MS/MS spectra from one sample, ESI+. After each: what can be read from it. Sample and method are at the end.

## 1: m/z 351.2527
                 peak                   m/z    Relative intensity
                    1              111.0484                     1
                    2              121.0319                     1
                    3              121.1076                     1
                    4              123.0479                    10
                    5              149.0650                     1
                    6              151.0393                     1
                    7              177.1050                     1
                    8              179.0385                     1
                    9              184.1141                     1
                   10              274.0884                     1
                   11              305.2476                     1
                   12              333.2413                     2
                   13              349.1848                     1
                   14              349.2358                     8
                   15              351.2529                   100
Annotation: Tentative composition C19H36NaO4+. This ion alone may not settle the call. Eluted at 6.6 min.

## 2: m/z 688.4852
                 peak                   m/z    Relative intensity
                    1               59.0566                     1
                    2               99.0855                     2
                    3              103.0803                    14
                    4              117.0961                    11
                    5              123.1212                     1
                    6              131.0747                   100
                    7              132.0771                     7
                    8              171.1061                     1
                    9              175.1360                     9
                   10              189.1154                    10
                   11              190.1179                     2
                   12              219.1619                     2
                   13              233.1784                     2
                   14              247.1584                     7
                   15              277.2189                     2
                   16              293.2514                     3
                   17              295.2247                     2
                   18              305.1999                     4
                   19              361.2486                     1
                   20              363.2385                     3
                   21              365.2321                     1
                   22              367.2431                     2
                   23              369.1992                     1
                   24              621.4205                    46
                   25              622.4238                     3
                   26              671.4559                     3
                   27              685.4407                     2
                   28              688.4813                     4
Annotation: Ion formula C33H70NO13+; adduct and structure open. This scan alone may not settle the call. Much of the strong signal is not assigned to this ion. Eluted at 6.1 min.

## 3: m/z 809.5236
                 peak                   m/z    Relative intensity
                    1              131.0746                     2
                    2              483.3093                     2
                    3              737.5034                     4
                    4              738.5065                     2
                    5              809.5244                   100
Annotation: Tentative composition C39H78NaO15+. This ion alone may not settle the call. Eluted at 6.7 min.

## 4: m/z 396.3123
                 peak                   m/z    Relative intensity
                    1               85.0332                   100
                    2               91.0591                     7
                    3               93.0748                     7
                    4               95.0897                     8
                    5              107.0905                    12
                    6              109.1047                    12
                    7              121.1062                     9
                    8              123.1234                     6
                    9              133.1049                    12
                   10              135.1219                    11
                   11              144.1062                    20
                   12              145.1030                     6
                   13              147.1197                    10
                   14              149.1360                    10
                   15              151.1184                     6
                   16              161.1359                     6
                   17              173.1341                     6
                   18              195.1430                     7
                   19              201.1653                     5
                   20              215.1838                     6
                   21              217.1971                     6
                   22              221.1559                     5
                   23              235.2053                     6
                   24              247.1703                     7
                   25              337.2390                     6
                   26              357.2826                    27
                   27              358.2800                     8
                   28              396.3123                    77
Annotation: Ion formula C23H42NO4+; adduct and structure open. This scan alone may not settle the call. Much of the strong signal is not assigned to this ion. Eluted at 6.2 min.

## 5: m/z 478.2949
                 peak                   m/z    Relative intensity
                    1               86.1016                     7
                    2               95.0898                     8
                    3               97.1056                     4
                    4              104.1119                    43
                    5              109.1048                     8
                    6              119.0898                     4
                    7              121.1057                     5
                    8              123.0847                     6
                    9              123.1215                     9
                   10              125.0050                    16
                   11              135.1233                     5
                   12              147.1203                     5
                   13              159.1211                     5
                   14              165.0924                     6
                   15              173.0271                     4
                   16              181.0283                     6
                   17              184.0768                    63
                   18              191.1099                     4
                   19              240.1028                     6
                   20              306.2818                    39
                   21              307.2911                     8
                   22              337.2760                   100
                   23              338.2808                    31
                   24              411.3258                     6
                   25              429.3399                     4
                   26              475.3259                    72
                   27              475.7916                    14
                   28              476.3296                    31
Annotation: Ion formula C23H45NO7P+; adduct and structure open. Eluted at 6.4 min.

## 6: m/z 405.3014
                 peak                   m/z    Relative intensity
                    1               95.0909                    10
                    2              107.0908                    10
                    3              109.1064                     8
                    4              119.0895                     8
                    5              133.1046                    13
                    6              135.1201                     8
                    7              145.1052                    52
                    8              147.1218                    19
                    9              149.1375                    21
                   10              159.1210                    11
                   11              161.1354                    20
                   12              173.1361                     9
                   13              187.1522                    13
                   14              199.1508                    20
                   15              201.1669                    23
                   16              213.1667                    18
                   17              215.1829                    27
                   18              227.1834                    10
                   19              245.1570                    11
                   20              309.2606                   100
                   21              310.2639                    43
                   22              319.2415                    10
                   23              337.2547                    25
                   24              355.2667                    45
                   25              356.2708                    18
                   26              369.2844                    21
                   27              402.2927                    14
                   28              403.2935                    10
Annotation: Ion formula C25H41O4+; adduct and structure open. This scan alone may not settle the call. Much of the strong signal is not assigned to this ion. Eluted at 6.8 min.

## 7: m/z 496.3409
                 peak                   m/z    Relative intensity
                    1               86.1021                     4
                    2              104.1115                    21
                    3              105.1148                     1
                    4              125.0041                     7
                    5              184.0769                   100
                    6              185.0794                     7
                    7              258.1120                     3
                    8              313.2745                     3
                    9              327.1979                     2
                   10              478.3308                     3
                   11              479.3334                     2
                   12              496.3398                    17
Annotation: Ion formula C24H51NO7P+; adduct and structure open. This scan alone may not settle the call. Estimated probability 0.93. Eluted at 6.6 min.
Annotated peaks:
184.0769 C12H10NO+
496.3398 C24H51NO7P+ precursor

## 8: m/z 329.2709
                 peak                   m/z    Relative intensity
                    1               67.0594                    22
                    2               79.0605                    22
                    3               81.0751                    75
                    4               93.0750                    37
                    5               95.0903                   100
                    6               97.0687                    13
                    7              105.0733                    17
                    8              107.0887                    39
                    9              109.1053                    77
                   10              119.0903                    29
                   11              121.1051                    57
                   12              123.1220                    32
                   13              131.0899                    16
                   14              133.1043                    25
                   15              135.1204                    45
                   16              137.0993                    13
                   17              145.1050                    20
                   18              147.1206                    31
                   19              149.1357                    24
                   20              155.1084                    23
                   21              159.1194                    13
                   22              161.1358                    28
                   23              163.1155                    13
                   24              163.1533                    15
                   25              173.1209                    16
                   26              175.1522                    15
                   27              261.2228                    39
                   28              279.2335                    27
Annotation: Ion formula C19H37O4+; adduct and structure open. Much of the strong signal is not assigned to this ion. Eluted at 6.6 min.

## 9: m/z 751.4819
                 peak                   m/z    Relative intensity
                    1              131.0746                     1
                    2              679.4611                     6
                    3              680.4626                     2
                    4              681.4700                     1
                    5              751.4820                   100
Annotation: Tentative composition C36H72NaO14+. This ion alone may not settle the call. Estimated probability 0.76. Eluted at 6.4 min.
Annotated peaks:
679.4611 C33H68NaO12+
751.4820 C36H72NaO14+ precursor

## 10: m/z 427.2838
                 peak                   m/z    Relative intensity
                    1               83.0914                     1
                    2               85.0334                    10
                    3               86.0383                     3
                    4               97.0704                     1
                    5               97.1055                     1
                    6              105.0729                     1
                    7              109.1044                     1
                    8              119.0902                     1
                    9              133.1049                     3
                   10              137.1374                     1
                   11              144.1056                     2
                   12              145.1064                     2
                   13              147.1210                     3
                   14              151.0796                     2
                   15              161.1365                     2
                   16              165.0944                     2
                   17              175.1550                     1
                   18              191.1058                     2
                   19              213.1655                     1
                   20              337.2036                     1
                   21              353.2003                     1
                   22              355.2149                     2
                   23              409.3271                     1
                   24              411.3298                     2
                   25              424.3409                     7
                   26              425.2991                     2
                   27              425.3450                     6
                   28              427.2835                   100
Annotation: Ion formula C25H40NaO4+; adduct and structure open. This ion alone may not settle the call. Eluted at 6.8 min.

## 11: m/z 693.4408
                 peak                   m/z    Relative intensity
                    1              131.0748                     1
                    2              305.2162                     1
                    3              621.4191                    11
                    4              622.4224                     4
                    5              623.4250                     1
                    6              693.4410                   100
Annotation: C33H66NaO13+; most likely C33H66O13 as [M+Na]+. No structure assigned. This ion alone may not settle the call. Estimated probability 0.87. Eluted at 6.1 min.
Annotated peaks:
621.4191 C30H62NaO11+
693.4410 C33H66NaO13+ precursor

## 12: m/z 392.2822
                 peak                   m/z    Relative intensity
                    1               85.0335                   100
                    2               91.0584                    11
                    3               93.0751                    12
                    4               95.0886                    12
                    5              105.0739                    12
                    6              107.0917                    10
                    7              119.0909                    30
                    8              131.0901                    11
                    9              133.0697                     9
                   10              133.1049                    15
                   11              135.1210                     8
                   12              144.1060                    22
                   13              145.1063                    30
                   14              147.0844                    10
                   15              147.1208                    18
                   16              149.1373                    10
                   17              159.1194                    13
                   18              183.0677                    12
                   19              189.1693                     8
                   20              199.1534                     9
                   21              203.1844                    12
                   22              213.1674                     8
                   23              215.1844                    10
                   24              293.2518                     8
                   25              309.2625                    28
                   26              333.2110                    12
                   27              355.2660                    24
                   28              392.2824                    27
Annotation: Tentative composition C23H38NO4+. This scan alone may not settle the call. Much of the strong signal is not assigned to this ion. Eluted at 6.1 min.

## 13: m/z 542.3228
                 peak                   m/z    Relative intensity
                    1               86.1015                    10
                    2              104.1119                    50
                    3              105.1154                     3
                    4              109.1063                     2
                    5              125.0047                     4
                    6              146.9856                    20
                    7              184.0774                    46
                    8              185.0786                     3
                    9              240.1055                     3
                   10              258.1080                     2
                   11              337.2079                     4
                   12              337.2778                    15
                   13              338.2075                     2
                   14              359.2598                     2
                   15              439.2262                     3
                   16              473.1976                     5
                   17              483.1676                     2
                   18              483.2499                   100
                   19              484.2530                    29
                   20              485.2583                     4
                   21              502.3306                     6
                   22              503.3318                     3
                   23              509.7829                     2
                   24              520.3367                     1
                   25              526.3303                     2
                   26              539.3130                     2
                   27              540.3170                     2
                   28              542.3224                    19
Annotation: A weak lead: LPC 18:2, C26H50NO7P, [M+Na]+. Estimated probability 0.70. Eluted at 6.5 min.
Annotated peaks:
146.9856 C4H4O4P+
337.2778 C24H35N+•
483.2499 C23H41NaO7P+
542.3224 C26H50NNaO7P+ precursor

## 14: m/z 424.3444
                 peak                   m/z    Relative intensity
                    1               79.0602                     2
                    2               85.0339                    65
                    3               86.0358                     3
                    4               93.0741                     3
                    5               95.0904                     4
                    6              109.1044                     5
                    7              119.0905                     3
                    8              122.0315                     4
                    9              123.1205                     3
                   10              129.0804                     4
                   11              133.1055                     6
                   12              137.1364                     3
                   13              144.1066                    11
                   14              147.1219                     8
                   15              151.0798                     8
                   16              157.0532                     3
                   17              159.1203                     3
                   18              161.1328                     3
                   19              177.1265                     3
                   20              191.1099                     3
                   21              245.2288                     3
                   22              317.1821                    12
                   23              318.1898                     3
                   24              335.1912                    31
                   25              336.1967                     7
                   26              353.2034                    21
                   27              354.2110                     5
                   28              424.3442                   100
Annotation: Tentative composition C25H46NO4+. Much of the strong signal is not assigned to this ion. Eluted at 6.7 min.

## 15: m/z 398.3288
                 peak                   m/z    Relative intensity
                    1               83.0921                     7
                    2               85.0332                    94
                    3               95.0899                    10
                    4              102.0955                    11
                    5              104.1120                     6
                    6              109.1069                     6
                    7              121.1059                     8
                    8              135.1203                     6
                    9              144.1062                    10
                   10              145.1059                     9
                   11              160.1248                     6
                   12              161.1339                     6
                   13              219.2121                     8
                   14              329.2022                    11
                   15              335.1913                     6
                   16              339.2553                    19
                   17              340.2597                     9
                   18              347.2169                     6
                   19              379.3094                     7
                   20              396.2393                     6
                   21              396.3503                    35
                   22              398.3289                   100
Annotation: Tentative composition C23H44NO4+. Much of the strong signal is not assigned to this ion. Eluted at 6.5 min.

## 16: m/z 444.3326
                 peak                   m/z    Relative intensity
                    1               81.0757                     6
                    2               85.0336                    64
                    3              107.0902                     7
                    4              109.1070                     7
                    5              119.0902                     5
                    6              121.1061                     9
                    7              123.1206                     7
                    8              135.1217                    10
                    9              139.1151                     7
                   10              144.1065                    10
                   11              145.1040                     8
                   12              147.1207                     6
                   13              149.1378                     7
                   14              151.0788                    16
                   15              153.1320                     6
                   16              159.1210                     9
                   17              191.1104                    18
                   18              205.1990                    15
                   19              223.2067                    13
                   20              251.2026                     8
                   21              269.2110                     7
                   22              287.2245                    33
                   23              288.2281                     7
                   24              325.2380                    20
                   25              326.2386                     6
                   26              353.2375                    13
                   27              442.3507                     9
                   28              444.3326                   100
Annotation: Tentative composition C24H46NO6+. Eluted at 6.0 min.

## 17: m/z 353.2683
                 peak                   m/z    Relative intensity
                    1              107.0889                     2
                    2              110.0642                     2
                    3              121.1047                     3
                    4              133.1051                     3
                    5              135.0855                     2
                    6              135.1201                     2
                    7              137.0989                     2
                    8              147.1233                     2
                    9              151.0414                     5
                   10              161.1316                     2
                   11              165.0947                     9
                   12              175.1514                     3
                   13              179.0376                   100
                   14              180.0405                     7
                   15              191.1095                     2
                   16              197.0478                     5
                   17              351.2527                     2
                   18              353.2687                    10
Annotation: Tentative composition C21H37O4+. This scan alone may not settle the call. Much of the strong signal is not assigned to this ion. Eluted at 6.4 min.

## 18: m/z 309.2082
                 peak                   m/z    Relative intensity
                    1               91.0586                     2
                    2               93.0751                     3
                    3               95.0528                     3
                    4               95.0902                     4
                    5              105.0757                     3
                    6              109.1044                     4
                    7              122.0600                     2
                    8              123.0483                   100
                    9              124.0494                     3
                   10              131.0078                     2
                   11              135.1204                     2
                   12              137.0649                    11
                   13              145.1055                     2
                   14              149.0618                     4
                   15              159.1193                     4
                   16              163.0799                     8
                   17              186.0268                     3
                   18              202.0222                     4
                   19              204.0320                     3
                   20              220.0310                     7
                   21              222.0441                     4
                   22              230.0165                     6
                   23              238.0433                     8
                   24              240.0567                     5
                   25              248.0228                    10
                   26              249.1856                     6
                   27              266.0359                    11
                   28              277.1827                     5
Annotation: Tentative composition C18H29O4+. The call may need more than this one scan. Much of the strong signal is not assigned to this ion. Eluted at 6.3 min.

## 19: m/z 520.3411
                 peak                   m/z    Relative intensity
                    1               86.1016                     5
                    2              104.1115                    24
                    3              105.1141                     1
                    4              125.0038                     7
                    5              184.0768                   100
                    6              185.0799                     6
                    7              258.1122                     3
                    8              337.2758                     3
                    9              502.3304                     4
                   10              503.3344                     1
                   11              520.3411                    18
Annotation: C26H51NO7P+; most likely C26H50NO7P as [M+H]+. No structure assigned. Estimated probability 0.98. Eluted at 6.5 min.
Annotated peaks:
184.0768 C12H10NO+
520.3411 C26H51NO7P+ precursor

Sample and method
Organism or sample type: Mus musculus
Mass spectrometer: impact
Run details: latitude and longitude as deposited: 32.84 N, 117.26 W; infection phase: post; treatment: uninfected control; extract: 50% methanol; health: healthy; material: feces; time: day 10 post-infection; method: LC-MS C18 positive ESI, maXis Impact
